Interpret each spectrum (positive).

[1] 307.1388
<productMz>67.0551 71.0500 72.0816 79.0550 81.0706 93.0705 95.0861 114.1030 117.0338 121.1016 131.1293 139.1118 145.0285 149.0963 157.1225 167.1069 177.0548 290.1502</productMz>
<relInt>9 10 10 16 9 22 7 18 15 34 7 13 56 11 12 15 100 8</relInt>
<ion>"C5H7+" "C4H7O+" "" "C6H7+" "C6H9+" "C7H9+" "C7H11+" "" "C8H5O+" "C9H13+" "" "C9H15O+" "C9H5O2+" "C10H13O+" "C9H17O2+" "C10H15O2+" "C10H9O3+" ""</ion>
Tentative composition C13H23O8+. Confidence 0.59. Energy setting: 27.5.

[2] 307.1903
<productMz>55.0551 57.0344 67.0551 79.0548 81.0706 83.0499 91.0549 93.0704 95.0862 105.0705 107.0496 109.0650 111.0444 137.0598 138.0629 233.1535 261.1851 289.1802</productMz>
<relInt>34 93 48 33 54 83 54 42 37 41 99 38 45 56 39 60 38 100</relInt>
<ion>"C4H7+" "C3H5O+" "C5H7+" "C6H7+" "C6H9+" "C5H7O+" "C7H7+" "C7H9+" "C7H11+" "C8H9+" "C7H7O+" "C7H9O+" "C6H7O2+" "C8H9O2+" "" "C15H21O2+ (loss of C3H6O2)" "C17H25O2+ (loss of CH2O2)" "C18H25O3+ (loss of H2O)"</ion>
A weak lead: FA 18:5;O2, C18H26O4, [M+H]+. Confidence 0.51. Energy setting: 27.5.

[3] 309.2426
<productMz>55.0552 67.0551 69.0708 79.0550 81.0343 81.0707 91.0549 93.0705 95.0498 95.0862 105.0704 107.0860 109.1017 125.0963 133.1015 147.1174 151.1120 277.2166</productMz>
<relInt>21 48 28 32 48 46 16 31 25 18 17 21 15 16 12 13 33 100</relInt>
<ion>"C4H7+" "C5H7+" "C5H9+" "C6H7+" "C5H5O+" "C6H9+" "C7H7+" "C7H9+" "C6H7O+" "C7H11+" "C8H9+" "C8H11+" "C8H13+" "C8H13O+" "C10H13+" "C11H15+" "C10H15O+" "C18H29O2+ (loss of CH4O)"</ion>
A weak lead: FA 18:3;O methyl ester, C19H32O3, [M+H]+. Confidence 0.63. Energy setting: 27.5.

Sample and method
Study organism: Osmanthus fragrans
Instrument: Q Exactive
Data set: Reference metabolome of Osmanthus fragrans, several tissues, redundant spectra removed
